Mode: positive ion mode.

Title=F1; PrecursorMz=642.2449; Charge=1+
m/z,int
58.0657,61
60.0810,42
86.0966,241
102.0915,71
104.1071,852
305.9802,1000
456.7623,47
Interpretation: By mass alone: 104.1071 C5H14NO+, 102.0915 C5H12NO+, 86.0966 C5H12N+, 58.0657 C3H8N+. Commonly read as 104.1071 (choline), 86.0966 (leucine or isoleucine immonium), though other structures fit. Retention time: 356 s.

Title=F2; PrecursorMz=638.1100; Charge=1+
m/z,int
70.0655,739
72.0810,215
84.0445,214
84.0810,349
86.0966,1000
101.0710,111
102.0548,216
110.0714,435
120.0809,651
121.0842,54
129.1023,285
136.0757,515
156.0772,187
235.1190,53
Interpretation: By mass alone: 156.0772 C6H10N3O2+, 136.0757 C8H10NO+, 129.1023 C6H13N2O+, 120.0809 C8H10N+, 110.0714 C5H8N3+, 102.0548 C4H8NO2+, 101.0710 C4H9N2O+, 86.0966 C5H12N+, 84.0810 C5H10N+, 84.0445 C4H6NO+, 72.0810 C4H10N+, 70.0655 C4H8N+. Commonly read as 136.0757 (tyrosine immonium), 120.0809 (phenylalanine immonium), 110.0714 (histidine immonium), though other structures fit. Retention time: 235 s.

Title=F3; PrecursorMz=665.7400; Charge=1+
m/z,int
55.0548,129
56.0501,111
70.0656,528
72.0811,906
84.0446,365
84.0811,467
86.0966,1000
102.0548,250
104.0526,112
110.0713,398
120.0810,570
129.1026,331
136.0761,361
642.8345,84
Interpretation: By mass alone: 136.0761 C8H10NO+, 129.1026 C6H13N2O+, 120.0810 C8H10N+, 110.0713 C5H8N3+, 102.0548 C4H8NO2+, 86.0966 C5H12N+, 84.0811 C5H10N+, 84.0446 C4H6NO+, 72.0811 C4H10N+, 70.0656 C4H8N+, 56.0501 C3H6N+, 55.0548 C4H7+. Commonly read as 136.0761 (tyrosine immonium), 120.0810 (phenylalanine immonium), 110.0713 (histidine immonium), though other structures fit. Formula candidates: C43H93N4+ 0.13. Retention time: 278 s.

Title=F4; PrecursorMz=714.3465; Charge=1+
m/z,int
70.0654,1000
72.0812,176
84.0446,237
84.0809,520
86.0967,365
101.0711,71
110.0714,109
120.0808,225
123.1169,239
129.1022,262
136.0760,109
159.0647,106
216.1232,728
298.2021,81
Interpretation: C34H48N7O10+; most likely C34H47N7O10 as [M+H]+. No structure assigned. This scan alone may not settle the call. Retention time: 189 s.
Candidates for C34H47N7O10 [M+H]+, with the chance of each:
CC(C)CC(NC(=O)C(N)C(C)O)C(=O)NC(Cc1ccc(O)cc1)C(=O)NCC(=O)NC(Cc1ccccc1)C(=O)NC(CC(N)=O)C(=O)O (in silico) 0.13
something else 0.87
Peak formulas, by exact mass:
m/z 70.0654 C4H8N+
m/z 72.0812 C4H10N+
m/z 84.0446 C4H6NO+
m/z 84.0809 C5H10N+
m/z 86.0967 C5H12N+
m/z 101.0711 C4H9N2O+
m/z 110.0714 C5H8N3+
m/z 120.0808 C8H10N+
m/z 123.1169 C9H15+
m/z 129.1022 C6H13N2O+
m/z 136.0760 C8H10NO+
m/z 159.0647 C7H11O4+
m/z 216.1232 C10H18NO4+

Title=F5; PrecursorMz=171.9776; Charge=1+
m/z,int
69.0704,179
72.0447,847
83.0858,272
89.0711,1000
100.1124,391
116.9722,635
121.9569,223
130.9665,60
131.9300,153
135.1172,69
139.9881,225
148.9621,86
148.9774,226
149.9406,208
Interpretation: Likely inorganic or metal-containing ion. Retention time: 496 s.

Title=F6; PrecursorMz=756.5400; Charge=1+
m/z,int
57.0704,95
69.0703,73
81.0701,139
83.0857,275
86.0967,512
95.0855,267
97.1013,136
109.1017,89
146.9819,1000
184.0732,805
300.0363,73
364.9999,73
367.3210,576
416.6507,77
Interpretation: By mass alone: 109.1017 C8H13+, 97.1013 C7H13+, 95.0855 C7H11+, 86.0967 C5H12N+, 83.0857 C6H11+, 81.0701 C6H9+, 69.0703 C5H9+, 57.0704 C4H9+. Retention time: 562 s.

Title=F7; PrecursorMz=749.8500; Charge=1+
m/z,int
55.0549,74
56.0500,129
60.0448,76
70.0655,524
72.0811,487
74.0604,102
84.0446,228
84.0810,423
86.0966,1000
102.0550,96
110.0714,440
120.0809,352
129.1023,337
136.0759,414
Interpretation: By mass alone: 136.0759 C8H10NO+, 129.1023 C6H13N2O+, 120.0809 C8H10N+, 110.0714 C5H8N3+, 102.0550 C4H8NO2+, 86.0966 C5H12N+, 84.0810 C5H10N+, 84.0446 C4H6NO+, 74.0604 C3H8NO+, 72.0811 C4H10N+, 70.0655 C4H8N+, 60.0448 C2H6NO+, 56.0500 C3H6N+, 55.0549 C4H7+. Commonly read as 136.0759 (tyrosine immonium), 120.0809 (phenylalanine immonium), 110.0714 (histidine immonium), though other structures fit. Retention time: 268 s.

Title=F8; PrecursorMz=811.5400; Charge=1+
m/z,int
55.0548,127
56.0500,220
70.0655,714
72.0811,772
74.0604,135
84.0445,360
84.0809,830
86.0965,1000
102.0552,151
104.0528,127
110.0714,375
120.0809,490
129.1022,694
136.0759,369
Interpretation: By mass alone: 136.0759 C8H10NO+, 129.1022 C6H13N2O+, 120.0809 C8H10N+, 110.0714 C5H8N3+, 102.0552 C4H8NO2+, 86.0965 C5H12N+, 84.0809 C5H10N+, 84.0445 C4H6NO+, 74.0604 C3H8NO+, 72.0811 C4H10N+, 70.0655 C4H8N+, 56.0500 C3H6N+, 55.0548 C4H7+. Commonly read as 136.0759 (tyrosine immonium), 120.0809 (phenylalanine immonium), 110.0714 (histidine immonium), though other structures fit. Retention time: 256 s.

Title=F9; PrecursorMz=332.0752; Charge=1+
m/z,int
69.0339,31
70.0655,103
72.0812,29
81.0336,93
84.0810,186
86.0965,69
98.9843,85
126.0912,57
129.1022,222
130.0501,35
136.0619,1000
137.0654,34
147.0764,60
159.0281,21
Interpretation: Likely Deoxyadenosine monophosphate, Nc1ncnc2c1ncn2C1CC(O)C(COP(=O)(O)O)O1 or a close isomer (C10H14N5O6P, [M+H]+). Retention time: 21 s.
Candidates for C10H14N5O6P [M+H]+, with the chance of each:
Deoxyadenosine monophosphate, Nc1ncnc2c1ncn2C1CC(O)C(COP(=O)(O)O)O1 0.37
Nc1ncnc2c1ncn2C1CC(OP(=O)(O)O)C(CO)O1 0.09
oxetanocin A 4-(dihydrogen phosphate), Nc1ncnc2c1ncn2C1OC(COP(=O)(O)O)C1CO 0.04
something else 0.50
Peak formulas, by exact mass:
m/z 70.0655 C4H8N+
m/z 81.0336 C5H5O+
m/z 84.0810 C5H10N+
m/z 86.0965 C5H12N+
m/z 98.9843 H4O4P+
m/z 129.1022 C6H13N2O+
m/z 136.0619 C5H6N5+ loss of C5H9O6P
m/z 147.0764 C5H11N2O3+ loss of C5H4N3O3P

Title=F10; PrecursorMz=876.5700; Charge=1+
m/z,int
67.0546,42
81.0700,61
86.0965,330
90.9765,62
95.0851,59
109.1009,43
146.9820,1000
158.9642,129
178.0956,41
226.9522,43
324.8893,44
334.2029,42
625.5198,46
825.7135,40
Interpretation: By mass alone: 95.0851 C7H11+, 86.0965 C5H12N+, 81.0700 C6H9+. Commonly read as 86.0965 (leucine or isoleucine immonium), though other structures fit. Retention time: 707 s.

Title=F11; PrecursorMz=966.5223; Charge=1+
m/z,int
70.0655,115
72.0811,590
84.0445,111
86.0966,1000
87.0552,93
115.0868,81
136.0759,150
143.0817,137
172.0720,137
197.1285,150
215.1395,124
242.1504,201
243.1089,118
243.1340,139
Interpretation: By mass alone: 172.0720 C6H10N3O3+, 143.0817 C6H11N2O2+, 136.0759 C8H10NO+, 115.0868 C5H11N2O+, 87.0552 C3H7N2O+, 86.0966 C5H12N+, 84.0445 C4H6NO+, 72.0811 C4H10N+, 70.0655 C4H8N+. Commonly read as 86.0966 (leucine or isoleucine immonium), though other structures fit. Retention time: 305 s.

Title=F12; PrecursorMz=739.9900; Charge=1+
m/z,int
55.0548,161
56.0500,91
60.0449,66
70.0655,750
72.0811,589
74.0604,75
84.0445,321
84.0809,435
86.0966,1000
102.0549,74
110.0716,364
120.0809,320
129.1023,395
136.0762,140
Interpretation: By mass alone: 136.0762 C8H10NO+, 129.1023 C6H13N2O+, 120.0809 C8H10N+, 110.0716 C5H8N3+, 102.0549 C4H8NO2+, 86.0966 C5H12N+, 84.0809 C5H10N+, 84.0445 C4H6NO+, 74.0604 C3H8NO+, 72.0811 C4H10N+, 70.0655 C4H8N+, 60.0449 C2H6NO+, 56.0500 C3H6N+, 55.0548 C4H7+. Commonly read as 120.0809 (phenylalanine immonium), 110.0716 (histidine immonium), 86.0966 (leucine or isoleucine immonium), though other structures fit. Retention time: 252 s.

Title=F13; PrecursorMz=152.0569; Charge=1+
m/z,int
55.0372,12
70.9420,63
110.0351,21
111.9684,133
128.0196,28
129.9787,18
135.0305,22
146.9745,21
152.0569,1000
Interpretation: Likely inorganic or metal-containing ion. Retention time: 192 s.

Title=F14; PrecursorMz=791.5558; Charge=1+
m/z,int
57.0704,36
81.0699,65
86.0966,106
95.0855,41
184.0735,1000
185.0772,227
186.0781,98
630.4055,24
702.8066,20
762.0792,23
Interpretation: By mass alone: 86.0966 C5H12N+, 81.0699 C6H9+. Retention time: 546 s.

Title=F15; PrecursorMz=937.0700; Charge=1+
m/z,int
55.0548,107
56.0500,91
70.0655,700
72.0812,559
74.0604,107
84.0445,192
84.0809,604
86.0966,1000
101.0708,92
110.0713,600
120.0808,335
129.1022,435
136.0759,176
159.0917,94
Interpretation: By mass alone: 159.0917 C10H11N2+, 136.0759 C8H10NO+, 129.1022 C6H13N2O+, 120.0808 C8H10N+, 110.0713 C5H8N3+, 101.0708 C4H9N2O+, 86.0966 C5H12N+, 84.0809 C5H10N+, 84.0445 C4H6NO+, 74.0604 C3H8NO+, 72.0812 C4H10N+, 70.0655 C4H8N+, 56.0500 C3H6N+, 55.0548 C4H7+. Commonly read as 136.0759 (tyrosine immonium), 120.0808 (phenylalanine immonium), 110.0713 (histidine immonium), though other structures fit. Retention time: 268 s.

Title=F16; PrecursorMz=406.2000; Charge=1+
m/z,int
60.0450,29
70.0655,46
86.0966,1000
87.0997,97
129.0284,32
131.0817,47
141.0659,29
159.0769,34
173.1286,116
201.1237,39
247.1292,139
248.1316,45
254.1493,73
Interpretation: By mass alone: 173.1286 C8H17N2O2+, 86.0966 C5H12N+. Commonly read as 86.0966 (leucine or isoleucine immonium), though other structures fit. Formula candidates: C17H32N3O6S+ 0.15. Retention time: 33 s.

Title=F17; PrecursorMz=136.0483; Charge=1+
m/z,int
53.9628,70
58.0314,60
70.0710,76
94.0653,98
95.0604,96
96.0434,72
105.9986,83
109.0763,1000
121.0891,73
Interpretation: Tentative composition C4H7N3NaO+. This ion alone may not settle the call. Retention time: 641 s.

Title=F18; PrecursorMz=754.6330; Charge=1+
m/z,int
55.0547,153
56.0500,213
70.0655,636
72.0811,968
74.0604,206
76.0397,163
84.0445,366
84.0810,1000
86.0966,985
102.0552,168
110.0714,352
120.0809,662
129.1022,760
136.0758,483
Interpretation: By mass alone: 136.0758 C8H10NO+, 129.1022 C6H13N2O+, 120.0809 C8H10N+, 110.0714 C5H8N3+, 102.0552 C4H8NO2+, 86.0966 C5H12N+, 84.0810 C5H10N+, 84.0445 C4H6NO+, 76.0397 C2H6NO2+, 74.0604 C3H8NO+, 72.0811 C4H10N+, 70.0655 C4H8N+, 56.0500 C3H6N+, 55.0547 C4H7+. Commonly read as 136.0758 (tyrosine immonium), 120.0809 (phenylalanine immonium), 110.0714 (histidine immonium), though other structures fit. Retention time: 255 s.

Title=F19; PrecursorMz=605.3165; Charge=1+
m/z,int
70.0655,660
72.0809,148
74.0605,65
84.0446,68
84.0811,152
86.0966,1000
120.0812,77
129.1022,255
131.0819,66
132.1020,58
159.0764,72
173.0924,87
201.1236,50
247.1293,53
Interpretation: By mass alone: 173.0924 C7H13N2O3+, 159.0764 C6H11N2O3+, 132.1020 C6H14NO2+, 131.0819 C5H11N2O2+, 129.1022 C6H13N2O+, 120.0812 C8H10N+, 86.0966 C5H12N+, 84.0811 C5H10N+, 84.0446 C4H6NO+, 74.0605 C3H8NO+, 72.0809 C4H10N+, 70.0655 C4H8N+. Commonly read as 86.0966 (leucine or isoleucine immonium), 84.0811 (lysine or pipecolate immonium), 70.0655 (proline immonium), though other structures fit. Retention time: 175 s.

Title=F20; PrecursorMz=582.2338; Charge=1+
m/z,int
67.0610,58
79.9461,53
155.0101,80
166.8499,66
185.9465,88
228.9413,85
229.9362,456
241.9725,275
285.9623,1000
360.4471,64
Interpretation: Formula candidates: C26H41NNaO10S+ 0.09. Retention time: 461 s.

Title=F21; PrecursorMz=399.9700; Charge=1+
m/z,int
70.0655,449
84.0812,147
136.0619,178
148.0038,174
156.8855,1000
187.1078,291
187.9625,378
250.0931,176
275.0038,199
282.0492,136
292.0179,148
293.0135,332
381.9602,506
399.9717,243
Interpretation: Mass differences fit H2O to 381.9602. By mass alone: 136.0619 C5H6N5+, 84.0812 C5H10N+, 70.0655 C4H8N+. Commonly read as 136.0619 (protonated adenine), 70.0655 (proline immonium), though other structures fit. Retention time: 16 s.

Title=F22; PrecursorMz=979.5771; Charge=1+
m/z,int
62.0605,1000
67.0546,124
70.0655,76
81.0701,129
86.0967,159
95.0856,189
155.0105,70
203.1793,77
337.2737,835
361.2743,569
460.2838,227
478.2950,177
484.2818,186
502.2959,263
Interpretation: By mass alone: 95.0856 C7H11+, 86.0967 C5H12N+, 81.0701 C6H9+, 70.0655 C4H8N+, 67.0546 C5H7+, 62.0605 C2H8NO+. Commonly read as 86.0967 (leucine or isoleucine immonium), though other structures fit. Retention time: 360 s.

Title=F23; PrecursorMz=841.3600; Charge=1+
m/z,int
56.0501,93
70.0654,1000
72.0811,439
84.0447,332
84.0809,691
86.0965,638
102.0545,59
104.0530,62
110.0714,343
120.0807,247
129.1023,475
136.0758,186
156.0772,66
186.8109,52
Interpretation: By mass alone: 156.0772 C6H10N3O2+, 136.0758 C8H10NO+, 129.1023 C6H13N2O+, 120.0807 C8H10N+, 110.0714 C5H8N3+, 102.0545 C4H8NO2+, 86.0965 C5H12N+, 84.0809 C5H10N+, 84.0447 C4H6NO+, 72.0811 C4H10N+, 70.0654 C4H8N+, 56.0501 C3H6N+. Commonly read as 136.0758 (tyrosine immonium), 120.0807 (phenylalanine immonium), 110.0714 (histidine immonium), though other structures fit. Retention time: 224 s.

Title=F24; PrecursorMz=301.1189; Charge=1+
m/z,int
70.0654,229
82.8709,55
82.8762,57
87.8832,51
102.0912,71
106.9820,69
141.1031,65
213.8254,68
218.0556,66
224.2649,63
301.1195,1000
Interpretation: By mass alone: 102.0912 C5H12NO+, 70.0654 C4H8N+. Commonly read as 70.0654 (proline immonium), though other structures fit. Retention time: 87 s.

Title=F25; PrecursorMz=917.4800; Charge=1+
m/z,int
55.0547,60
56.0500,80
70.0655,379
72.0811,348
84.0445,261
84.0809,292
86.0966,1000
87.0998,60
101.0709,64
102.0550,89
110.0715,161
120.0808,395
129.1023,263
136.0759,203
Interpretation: By mass alone: 136.0759 C8H10NO+, 129.1023 C6H13N2O+, 120.0808 C8H10N+, 110.0715 C5H8N3+, 102.0550 C4H8NO2+, 101.0709 C4H9N2O+, 86.0966 C5H12N+, 84.0809 C5H10N+, 84.0445 C4H6NO+, 72.0811 C4H10N+, 70.0655 C4H8N+, 56.0500 C3H6N+, 55.0547 C4H7+. Commonly read as 136.0759 (tyrosine immonium), 120.0808 (phenylalanine immonium), 110.0715 (histidine immonium), though other structures fit. Retention time: 300 s.

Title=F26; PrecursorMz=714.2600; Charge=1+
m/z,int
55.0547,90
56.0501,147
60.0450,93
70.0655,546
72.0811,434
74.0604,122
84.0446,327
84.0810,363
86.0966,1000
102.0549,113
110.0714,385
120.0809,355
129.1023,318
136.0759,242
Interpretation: By mass alone: 136.0759 C8H10NO+, 129.1023 C6H13N2O+, 120.0809 C8H10N+, 110.0714 C5H8N3+, 102.0549 C4H8NO2+, 86.0966 C5H12N+, 84.0810 C5H10N+, 84.0446 C4H6NO+, 74.0604 C3H8NO+, 72.0811 C4H10N+, 70.0655 C4H8N+, 60.0450 C2H6NO+, 56.0501 C3H6N+, 55.0547 C4H7+. Commonly read as 136.0759 (tyrosine immonium), 120.0809 (phenylalanine immonium), 110.0714 (histidine immonium), though other structures fit. Retention time: 278 s.

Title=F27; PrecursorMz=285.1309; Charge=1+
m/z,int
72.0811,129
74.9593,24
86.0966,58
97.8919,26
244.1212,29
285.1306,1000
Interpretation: By mass alone: 86.0966 C5H12N+, 72.0811 C4H10N+. Commonly read as 86.0966 (leucine or isoleucine immonium), though other structures fit. Retention time: 187 s.

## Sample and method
Organism: Mus musculus
Instrument: Q Exactive
Preparation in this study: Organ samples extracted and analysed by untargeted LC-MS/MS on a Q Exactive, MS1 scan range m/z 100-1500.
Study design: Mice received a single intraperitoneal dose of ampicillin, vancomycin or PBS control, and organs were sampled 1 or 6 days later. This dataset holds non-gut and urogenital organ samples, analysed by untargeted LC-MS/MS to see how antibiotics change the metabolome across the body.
Material: spleen
Sex: female
Data set: ABX 3D Mouse Plates 22-28
